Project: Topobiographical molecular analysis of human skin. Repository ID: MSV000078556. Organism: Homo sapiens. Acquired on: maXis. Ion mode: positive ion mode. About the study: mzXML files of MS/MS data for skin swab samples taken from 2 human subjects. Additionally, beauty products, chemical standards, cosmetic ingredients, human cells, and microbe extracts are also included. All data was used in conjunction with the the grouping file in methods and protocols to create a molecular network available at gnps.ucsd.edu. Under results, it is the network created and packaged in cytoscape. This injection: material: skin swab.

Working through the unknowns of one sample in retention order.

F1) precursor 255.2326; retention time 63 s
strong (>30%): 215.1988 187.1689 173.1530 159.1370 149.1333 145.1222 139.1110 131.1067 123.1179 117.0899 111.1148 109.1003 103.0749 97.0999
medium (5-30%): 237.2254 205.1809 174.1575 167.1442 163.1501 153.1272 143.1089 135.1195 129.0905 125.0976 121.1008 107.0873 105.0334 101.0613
Ion C16H31O2+, likely [M+H]+ of C16H30O2; structure open.
Structure candidates for C16H30O2 [M+H]+, most likely first: 16-Hexadecanolide, O=C1CCCCCCCCCCCCCCCO1 0.26 | 15R-Hexadecanolide, CC1CCCCCCCCCCCCCC(=O)O1 0.06 | not listed 0.68
Peak assignments: 215.1988: C13H27O2+ (loss of C3H4) | 187.1689: C11H23O2+ (loss of C5H8) | 173.1530: C10H21O2+ (loss of C6H10) | 159.1370: C9H19O2+ (loss of C7H12) | 153.1272: C10H17O+ (loss of C6H14O) | 145.1222: C8H17O2+ (loss of C8H14) | 139.1110: C9H15O+ (loss of C7H16O) | 131.1067: C7H15O2+ (loss of C9H16) | 129.0905: C7H13O2+ (loss of C9H18) | 123.1179: C9H15+ (loss of C7H16O2) | 121.1008: C9H13+ (loss of C7H18O2) | 117.0899: C6H13O2+ (loss of C10H18) | 111.1148: C8H15+ (loss of C8H16O2) | 109.1003: C8H13+ (loss of C8H18O2) | 103.0749: C5H11O2+ (loss of C11H20) | 97.0999: C7H13+ (loss of C9H18O2)

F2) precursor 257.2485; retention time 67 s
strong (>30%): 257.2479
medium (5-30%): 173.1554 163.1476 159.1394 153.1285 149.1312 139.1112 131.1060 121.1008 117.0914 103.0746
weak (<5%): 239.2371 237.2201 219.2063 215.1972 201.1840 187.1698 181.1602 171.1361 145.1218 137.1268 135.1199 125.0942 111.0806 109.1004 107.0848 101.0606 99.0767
Tentative composition C16H33O2+.
Structure candidates for C16H32O2 [M+H]+, most likely first: Methyl pentadecanoate, CCCCCCCCCCCCCCC(=O)OC 0.12 | not listed 0.88
Peak assignments: 257.2479: C16H33O2+ precursor | 239.2371: C16H31O+ (loss of H2O) | 215.1972: C13H27O2+ (loss of C3H6) | 201.1840: C12H25O2+ (loss of C4H8) | 187.1698: C11H23O2+ (loss of C5H10) | 171.1361: C10H19O2+ (loss of C6H14) | 145.1218: C8H17O2+ (loss of C8H16) | 139.1112: C9H15O+ (loss of C7H18O) | 131.1060: C7H15O2+ (loss of C9H18) | 125.0942: C8H13O+ (loss of C8H20O) | 121.1008: C9H13+ (loss of C7H20O2) | 117.0914: C6H13O2+ (loss of C10H20) | 111.0806: C7H11O+ (loss of C9H22O) | 109.1004: C8H13+ (loss of C8H20O2) | 107.0848: C8H11+ (loss of C8H22O2) | 103.0746: C5H11O2+ (loss of C11H22) | 101.0606: C5H9O2+ (loss of C11H24)

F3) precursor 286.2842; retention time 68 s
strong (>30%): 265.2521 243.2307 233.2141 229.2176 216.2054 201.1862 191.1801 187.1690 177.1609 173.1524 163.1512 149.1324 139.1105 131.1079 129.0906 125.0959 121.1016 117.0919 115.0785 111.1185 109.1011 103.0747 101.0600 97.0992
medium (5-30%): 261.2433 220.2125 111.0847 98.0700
Tentative composition C18H37O2+. What was isolated is the M+1 isotope of that ion.

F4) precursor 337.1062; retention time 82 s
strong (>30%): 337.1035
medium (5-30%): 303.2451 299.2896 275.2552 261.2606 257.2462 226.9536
Tentative composition C18H18NaO5+. This ion alone may not settle the call.

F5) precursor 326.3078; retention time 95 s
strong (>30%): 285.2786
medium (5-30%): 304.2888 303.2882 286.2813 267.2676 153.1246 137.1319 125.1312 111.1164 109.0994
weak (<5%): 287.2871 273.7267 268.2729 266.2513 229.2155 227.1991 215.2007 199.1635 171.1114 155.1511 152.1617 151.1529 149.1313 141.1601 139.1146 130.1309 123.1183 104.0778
Tentative composition C20H40NO2+.
Peak assignments: 285.2786: C18H37O2+ (loss of C2H3N) | 267.2676: C18H35O+ (loss of C2H5NO) | 215.2007: C13H27O2+ (loss of C7H13N) | 149.1313: C11H17+ (loss of C9H23NO2) | 137.1319: C10H17+ (loss of C10H23NO2) | 125.1312: C9H17+ | 111.1164: C8H15+ | 109.0994: C8H13+

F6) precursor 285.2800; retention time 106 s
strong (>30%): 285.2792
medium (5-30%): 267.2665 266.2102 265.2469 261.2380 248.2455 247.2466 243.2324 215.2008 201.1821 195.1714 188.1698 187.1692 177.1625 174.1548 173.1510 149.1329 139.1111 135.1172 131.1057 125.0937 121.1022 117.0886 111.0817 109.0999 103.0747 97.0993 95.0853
[M+H]+ of C18H36O2; a weak lead is Methyl heptadecanoate, CCCCCCCCCCCCCCCCC(=O)OC or something close to it.
Structure candidates for C18H36O2 [M+H]+, most likely first: Methyl heptadecanoate, CCCCCCCCCCCCCCCCC(=O)OC 0.06 | not listed 0.94
Peak assignments: 285.2792: C18H37O2+ precursor | 267.2665: C18H35O+ (loss of H2O) | 243.2324: C15H31O2+ (loss of C3H6) | 215.2008: C13H27O2+ (loss of C5H10) | 201.1821: C12H25O2+ (loss of C6H12) | 187.1692: C11H23O2+ (loss of C7H14) | 173.1510: C10H21O2+ (loss of C8H16) | 149.1329: C11H17+ (loss of C7H20O2) | 139.1111: C9H15O+ (loss of C9H22O) | 135.1172: C10H15+ (loss of C8H22O2) | 131.1057: C7H15O2+ (loss of C11H22) | 125.0937: C8H13O+ (loss of C10H24O) | 121.1022: C9H13+ (loss of C9H24O2) | 117.0886: C6H13O2+ (loss of C12H24) | 109.0999: C8H13+ (loss of C10H24O2) | 103.0747: C5H11O2+ (loss of C13H26) | 97.0993: C7H13+ (loss of C11H24O2) | 95.0853: C7H11+ (loss of C11H26O2)

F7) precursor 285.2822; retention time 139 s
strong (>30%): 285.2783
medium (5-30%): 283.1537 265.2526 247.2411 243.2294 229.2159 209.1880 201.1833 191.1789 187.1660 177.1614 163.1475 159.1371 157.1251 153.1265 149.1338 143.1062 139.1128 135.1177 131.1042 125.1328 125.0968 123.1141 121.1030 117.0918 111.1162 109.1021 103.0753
Ion C18H37O2+, likely [M+H]+ of C18H36O2; structure open.
Structure candidates for C18H36O2 [M+H]+, most likely first: stearic acid, CCCCCCCCCCCCCCCCCC(=O)O 0.08 | Methyl heptadecanoate, CCCCCCCCCCCCCCCCC(=O)OC 0.04 | not listed 0.88
Peak assignments: 285.2783: C18H37O2+ precursor | 243.2294: C15H31O2+ (loss of C3H6) | 229.2159: C14H29O2+ (loss of C4H8) | 201.1833: C12H25O2+ (loss of C6H12) | 187.1660: C11H23O2+ (loss of C7H14) | 159.1371: C9H19O2+ (loss of C9H18) | 153.1265: C10H17O+ (loss of C8H20O) | 143.1062: C8H15O2+ (loss of C10H22) | 139.1128: C9H15O+ (loss of C9H22O) | 135.1177: C10H15+ (loss of C8H22O2) | 131.1042: C7H15O2+ (loss of C11H22) | 125.1328: C9H17+ (loss of C9H20O2) | 125.0968: C8H13O+ (loss of C10H24O) | 117.0918: C6H13O2+ (loss of C12H24) | 111.1162: C8H15+ (loss of C10H22O2) | 109.1021: C8H13+ (loss of C10H24O2) | 103.0753: C5H11O2+ (loss of C13H26)

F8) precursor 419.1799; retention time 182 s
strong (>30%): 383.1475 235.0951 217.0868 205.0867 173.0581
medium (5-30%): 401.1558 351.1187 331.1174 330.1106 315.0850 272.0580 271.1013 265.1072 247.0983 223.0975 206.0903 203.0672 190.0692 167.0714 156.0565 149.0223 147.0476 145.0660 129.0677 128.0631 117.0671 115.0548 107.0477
Likely metal adduct ion.

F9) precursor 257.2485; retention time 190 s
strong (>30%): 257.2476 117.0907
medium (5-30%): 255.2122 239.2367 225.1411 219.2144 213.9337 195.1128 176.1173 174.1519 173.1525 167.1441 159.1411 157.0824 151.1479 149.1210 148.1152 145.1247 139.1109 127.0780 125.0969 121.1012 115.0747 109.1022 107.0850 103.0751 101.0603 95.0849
Composition C16H33O2+; not identified further.

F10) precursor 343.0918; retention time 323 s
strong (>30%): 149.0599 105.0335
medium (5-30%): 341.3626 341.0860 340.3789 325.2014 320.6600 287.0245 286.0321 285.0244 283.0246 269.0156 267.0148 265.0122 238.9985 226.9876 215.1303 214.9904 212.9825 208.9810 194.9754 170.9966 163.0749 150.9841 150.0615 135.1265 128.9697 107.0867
Likely calcium adduct ion: CaC14H23O5S+.

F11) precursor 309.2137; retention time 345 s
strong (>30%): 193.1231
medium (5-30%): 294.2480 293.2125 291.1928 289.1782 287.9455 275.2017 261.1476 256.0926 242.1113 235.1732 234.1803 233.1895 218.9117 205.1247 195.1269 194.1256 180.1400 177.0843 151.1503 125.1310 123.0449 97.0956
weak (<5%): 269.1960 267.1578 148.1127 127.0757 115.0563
Tentative composition C17H29N2O3+. This scan alone may not settle the call.
Peak assignments: 233.1895: C16H25O+ (loss of CH4N2O2) | 193.1231: C12H17O2+ (loss of C5H12N2O) | 148.1127: C10H14N+ (loss of C7H15NO3) | 127.0757: C7H11O2+ (loss of C10H18N2O) | 125.1310: C9H17+ (loss of C8H12N2O3) | 123.0449: C7H7O2+ (loss of C10H22N2O)

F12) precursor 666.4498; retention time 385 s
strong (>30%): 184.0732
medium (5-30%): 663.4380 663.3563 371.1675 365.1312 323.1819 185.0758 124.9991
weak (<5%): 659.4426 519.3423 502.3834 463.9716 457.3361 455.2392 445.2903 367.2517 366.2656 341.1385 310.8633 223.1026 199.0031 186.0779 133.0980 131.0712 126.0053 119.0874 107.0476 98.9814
Tentative composition C37H65NO7P+.
Peak assignments: 124.9991: C2H6O4P+ | 107.0476: C7H7O+

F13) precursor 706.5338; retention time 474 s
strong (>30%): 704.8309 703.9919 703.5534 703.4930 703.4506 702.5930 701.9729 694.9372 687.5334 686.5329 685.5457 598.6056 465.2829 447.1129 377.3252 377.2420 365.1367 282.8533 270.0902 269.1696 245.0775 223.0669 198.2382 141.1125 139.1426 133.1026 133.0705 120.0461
Tentative composition C38H77NO8P+. This scan alone may not settle the call.

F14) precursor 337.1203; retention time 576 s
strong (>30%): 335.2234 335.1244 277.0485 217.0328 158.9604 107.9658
Tentative composition C16H23ClNaO4+. This ion alone may not settle the call.

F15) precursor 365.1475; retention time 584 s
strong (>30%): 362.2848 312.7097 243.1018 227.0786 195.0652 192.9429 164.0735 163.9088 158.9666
Tentative composition C19H22N2NaO4+. This ion alone may not settle the call.

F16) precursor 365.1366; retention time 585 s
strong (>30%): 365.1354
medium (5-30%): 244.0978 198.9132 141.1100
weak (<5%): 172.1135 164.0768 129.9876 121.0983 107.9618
Composition C20H22NaO5+; not identified further. This ion alone may not settle the call.

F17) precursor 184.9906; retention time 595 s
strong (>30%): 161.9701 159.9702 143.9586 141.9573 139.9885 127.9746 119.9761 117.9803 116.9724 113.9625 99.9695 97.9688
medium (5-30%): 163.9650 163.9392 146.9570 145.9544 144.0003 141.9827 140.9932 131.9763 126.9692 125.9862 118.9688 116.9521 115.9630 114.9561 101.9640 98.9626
Likely inorganic or metal-containing ion. This scan alone may not settle the call.

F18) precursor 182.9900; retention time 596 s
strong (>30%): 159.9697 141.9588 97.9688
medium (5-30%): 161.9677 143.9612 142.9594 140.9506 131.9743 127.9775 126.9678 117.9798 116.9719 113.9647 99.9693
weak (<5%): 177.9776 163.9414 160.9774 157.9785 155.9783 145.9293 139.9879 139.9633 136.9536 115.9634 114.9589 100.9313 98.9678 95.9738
Likely inorganic or metal-containing ion.

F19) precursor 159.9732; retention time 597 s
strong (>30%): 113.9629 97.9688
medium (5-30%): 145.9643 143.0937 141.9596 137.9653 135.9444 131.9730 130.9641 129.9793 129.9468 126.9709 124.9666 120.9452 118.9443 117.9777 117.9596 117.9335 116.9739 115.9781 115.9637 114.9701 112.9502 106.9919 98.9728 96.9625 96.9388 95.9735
Likely inorganic or metal-containing ion. This scan alone may not settle the call.
